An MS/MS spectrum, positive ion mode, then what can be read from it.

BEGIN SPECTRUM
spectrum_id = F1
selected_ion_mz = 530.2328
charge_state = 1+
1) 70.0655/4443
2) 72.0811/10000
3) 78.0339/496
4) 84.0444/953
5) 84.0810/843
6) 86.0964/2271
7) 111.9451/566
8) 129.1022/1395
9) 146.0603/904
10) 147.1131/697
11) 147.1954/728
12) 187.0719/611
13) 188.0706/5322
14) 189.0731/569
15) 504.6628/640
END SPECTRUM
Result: Small ions: 86.0964 C5H12N+, 72.0811 C4H10N+, 70.0655 C4H8N+. Retention 0.9 min.
